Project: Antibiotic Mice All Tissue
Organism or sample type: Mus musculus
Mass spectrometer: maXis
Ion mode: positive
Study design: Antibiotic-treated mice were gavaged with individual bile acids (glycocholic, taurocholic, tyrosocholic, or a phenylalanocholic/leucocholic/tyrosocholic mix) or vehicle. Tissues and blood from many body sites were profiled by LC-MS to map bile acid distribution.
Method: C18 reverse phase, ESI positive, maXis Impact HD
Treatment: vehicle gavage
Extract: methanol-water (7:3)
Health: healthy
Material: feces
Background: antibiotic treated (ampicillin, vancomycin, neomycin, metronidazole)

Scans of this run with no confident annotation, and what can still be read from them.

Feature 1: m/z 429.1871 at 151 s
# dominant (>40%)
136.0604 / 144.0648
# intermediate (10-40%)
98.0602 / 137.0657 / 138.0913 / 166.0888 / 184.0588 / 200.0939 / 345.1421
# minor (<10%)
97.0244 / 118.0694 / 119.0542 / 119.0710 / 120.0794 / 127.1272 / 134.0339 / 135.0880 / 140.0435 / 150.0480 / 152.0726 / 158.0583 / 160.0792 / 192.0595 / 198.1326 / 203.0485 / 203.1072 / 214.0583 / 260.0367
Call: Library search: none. No confident formula. Low-mass fragments fit 144.0648 C6H10NO3+, 138.0913 C8H12NO+, 134.0339 C6H4N3O+, 98.0602 C5H8NO+.

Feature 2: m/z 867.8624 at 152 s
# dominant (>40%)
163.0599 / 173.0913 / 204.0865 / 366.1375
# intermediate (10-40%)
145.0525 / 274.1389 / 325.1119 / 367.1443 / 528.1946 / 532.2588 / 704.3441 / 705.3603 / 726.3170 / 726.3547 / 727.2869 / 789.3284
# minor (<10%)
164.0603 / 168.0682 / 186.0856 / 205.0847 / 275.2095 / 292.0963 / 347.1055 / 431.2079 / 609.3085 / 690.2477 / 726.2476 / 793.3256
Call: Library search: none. No confident formula. Low-mass fragments fit 173.0913 C7H13N2O3+, 163.0599 C6H11O5+.

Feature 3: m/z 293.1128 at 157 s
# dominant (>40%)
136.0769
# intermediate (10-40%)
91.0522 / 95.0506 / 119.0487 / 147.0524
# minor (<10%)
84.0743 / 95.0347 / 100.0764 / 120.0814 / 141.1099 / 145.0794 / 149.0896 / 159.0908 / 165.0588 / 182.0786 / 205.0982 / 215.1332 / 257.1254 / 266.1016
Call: Best ion formula, uncertain: C14H17N2O5+. Another ion of the same compound would help confirm this.
